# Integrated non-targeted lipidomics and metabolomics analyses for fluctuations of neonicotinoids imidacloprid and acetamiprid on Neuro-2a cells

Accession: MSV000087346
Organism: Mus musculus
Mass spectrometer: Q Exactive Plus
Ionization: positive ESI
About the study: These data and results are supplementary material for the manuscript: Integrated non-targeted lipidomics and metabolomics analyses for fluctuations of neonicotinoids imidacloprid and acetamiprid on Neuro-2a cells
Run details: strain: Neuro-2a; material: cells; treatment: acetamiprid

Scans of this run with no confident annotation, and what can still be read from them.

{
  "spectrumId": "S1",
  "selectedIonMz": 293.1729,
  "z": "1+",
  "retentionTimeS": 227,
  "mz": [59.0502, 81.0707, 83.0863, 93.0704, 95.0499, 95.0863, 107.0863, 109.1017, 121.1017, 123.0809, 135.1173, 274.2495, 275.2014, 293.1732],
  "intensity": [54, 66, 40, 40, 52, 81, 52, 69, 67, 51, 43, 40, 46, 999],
  "annotation": ["C3H7O+", "C6H9+", "C6H11+", "C7H9+", "C6H7O+", "C7H11+", "C8H11+", "C8H13+", "C9H13+", "C8H11O+", "C10H15+", "", "", "C15H26NaO4+ precursor"]
}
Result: Tentative composition C15H26NaO4+. This scan alone may not settle the call. (p = 0.77).
Possible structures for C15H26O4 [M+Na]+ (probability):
- CC1CCC2C(C)(C)CC(C)(CO)C2(O)C1C(=O)O: 15%
- something else: 85%

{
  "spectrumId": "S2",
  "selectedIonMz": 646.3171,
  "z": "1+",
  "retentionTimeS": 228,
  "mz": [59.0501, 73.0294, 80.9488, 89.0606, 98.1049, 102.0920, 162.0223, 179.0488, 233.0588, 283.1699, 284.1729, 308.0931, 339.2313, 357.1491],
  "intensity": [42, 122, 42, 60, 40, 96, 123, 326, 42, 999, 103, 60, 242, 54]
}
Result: By mass alone: 102.0920 C5H12NO+, 89.0606 C4H9O2+, 73.0294 C3H5O2+. Candidate ion formulas, none certain: C33H48N3O8S+ 0.09.

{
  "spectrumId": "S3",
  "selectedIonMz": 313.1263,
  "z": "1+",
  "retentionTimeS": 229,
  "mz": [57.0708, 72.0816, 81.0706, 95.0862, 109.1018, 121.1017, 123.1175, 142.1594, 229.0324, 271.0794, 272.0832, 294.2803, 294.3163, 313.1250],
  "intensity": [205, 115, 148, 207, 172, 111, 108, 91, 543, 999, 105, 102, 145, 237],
  "annotation": ["C4H9+", "", "C6H9+", "C7H11+", "C8H13+", "C9H13+", "C9H15+", "", "C7H10NaO7+ (loss of C6H12)", "C10H16NaO7+ (loss of C3H6)", "", "", "", "C13H22NaO7+ precursor"]
}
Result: Tentative composition C13H22NaO7+. This spectrum alone may not be enough to confirm it. (p = 0.77)

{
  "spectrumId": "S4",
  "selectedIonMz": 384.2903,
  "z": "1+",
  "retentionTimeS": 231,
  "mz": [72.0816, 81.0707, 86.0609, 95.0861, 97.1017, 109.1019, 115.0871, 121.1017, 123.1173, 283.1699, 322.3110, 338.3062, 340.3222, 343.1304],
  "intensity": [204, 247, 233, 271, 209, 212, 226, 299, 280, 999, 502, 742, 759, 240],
  "annotation": ["C4H10N+", "C6H9+", "C4H8NO+", "C7H11+", "C7H13+", "C8H13+", "", "C9H13+", "C9H15+", "C19H23O2+", "", "", "", ""]
}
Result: Tentative composition C25H38NO2+. (p = 0.53)

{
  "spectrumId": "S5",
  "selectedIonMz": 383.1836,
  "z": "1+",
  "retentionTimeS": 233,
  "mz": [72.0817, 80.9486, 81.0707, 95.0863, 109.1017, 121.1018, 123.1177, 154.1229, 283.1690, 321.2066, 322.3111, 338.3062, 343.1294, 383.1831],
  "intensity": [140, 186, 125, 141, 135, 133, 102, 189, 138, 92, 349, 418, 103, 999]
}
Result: By mass alone: 123.1177 C9H15+, 121.1018 C9H13+, 109.1017 C8H13+, 95.0863 C7H11+, 81.0707 C6H9+, 72.0817 C4H10N+.

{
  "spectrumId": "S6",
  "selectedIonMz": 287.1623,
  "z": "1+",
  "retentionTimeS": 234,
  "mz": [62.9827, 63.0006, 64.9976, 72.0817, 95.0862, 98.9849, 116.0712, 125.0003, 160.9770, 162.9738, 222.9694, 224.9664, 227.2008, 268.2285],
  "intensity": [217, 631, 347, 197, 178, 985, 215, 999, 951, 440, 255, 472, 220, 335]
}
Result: Ion formula C13H28KO4+; adduct and structure open. This ion alone may not settle the call. Much of the strong signal is not assigned to this ion.

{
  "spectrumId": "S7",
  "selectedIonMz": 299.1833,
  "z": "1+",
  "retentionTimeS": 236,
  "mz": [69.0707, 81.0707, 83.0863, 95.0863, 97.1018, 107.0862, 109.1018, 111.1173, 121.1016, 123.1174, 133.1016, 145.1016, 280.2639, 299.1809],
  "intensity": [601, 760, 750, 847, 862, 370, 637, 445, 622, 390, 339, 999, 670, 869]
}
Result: By mass alone: 145.1016 C11H13+, 133.1016 C10H13+, 123.1174 C9H15+, 121.1016 C9H13+, 111.1173 C8H15+, 109.1018 C8H13+, 107.0862 C8H11+, 97.1018 C7H13+, 95.0863 C7H11+, 83.0863 C6H11+, 81.0707 C6H9+, 69.0707 C5H9+.

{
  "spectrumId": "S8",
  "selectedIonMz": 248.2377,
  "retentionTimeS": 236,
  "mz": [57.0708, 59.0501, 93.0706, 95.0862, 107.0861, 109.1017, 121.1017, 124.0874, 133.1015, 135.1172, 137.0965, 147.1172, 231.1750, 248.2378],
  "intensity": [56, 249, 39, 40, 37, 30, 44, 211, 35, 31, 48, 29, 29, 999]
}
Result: Tentative composition C17H30N+.
